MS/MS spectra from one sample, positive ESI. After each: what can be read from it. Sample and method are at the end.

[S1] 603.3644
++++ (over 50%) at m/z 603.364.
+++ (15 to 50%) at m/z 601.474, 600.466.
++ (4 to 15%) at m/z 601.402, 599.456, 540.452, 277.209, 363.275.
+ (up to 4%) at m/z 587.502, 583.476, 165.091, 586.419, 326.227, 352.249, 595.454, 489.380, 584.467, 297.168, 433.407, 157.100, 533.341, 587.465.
Fragments with one fitting formula: 157.100 C12H13+. It comes off at 11.3 min.

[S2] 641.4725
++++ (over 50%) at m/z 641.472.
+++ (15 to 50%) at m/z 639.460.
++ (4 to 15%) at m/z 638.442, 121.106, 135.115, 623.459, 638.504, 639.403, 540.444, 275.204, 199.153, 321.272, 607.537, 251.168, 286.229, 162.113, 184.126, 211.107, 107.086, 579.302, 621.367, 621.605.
Fragments with one fitting formula: 162.113 C7H16NO3+, 107.086 C8H11+. It comes off at 12.0 min.

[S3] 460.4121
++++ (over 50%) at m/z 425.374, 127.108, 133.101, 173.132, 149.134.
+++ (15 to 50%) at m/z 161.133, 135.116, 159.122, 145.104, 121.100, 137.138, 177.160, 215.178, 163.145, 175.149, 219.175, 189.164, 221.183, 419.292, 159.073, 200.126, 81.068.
Ion formula probably C30H54NO2+. It comes off at 11.6 min.

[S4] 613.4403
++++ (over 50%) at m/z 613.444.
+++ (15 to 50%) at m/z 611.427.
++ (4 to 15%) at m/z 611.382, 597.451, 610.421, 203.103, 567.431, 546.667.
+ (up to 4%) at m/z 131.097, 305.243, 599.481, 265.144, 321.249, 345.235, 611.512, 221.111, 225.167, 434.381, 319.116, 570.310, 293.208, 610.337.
Ion formula probably C38H61O6+. A better scan would help confirm this. It comes off at 10.7 min.

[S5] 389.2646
++++ (over 50%) at m/z 329.245 [C20H34NaO2+ (loss of C2H4O2)].
+++ (15 to 50%) at m/z 330.245.
++ (4 to 15%) at m/z 200.156, 389.265 [C22H38NaO4+ (precursor)], 334.221, 336.242, 155.183, 177.957, 343.727, 137.131, 351.195, 345.279, 387.236, 143.081, 162.133, 210.000, 233.228 [C17H29+], 313.689, 85.103, 329.188, 214.968, 373.283.
Ion formula probably C22H38NaO4+. Likely class: Prenol lipids. It comes off at 10.7 min.

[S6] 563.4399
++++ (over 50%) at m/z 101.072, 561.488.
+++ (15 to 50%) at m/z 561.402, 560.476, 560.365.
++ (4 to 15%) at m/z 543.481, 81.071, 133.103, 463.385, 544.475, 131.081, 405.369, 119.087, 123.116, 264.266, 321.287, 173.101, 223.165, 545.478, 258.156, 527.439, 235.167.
Fragments with one fitting formula: 131.081 C5H11N2O2+, 123.116 C9H15+, 101.072 C4H9N2O+. It comes off at 11.9 min.

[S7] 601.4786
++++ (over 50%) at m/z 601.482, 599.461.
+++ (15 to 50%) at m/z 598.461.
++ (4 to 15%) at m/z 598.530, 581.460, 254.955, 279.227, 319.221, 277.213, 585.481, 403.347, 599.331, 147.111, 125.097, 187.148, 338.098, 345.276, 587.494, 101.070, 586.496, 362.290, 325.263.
Fragments with one fitting formula: 125.097 C8H13O+, 101.070 C4H9N2O+. Ranked ion formulas (unconfirmed): C33H65N2O7+ (49% of fragment height). It comes off at 12.0 min.

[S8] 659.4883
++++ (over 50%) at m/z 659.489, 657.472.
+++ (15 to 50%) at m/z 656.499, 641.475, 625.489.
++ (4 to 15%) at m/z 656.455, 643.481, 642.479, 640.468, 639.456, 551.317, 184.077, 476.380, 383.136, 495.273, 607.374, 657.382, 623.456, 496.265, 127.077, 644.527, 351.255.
Ion formula probably C40H67O7+. It comes off at 11.3 min.

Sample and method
Species: Mus musculus
MS platform: maXis
Sample metadata: method: reverse phase C18, ESI positive, maXis Impact HD; treatment: high-fat diet; time: 5 months; health: NASH driven HCC, TGFbrko; antibiotics: none; extract: ethanol-water (9:1); strain: FVB; material: feces
Study: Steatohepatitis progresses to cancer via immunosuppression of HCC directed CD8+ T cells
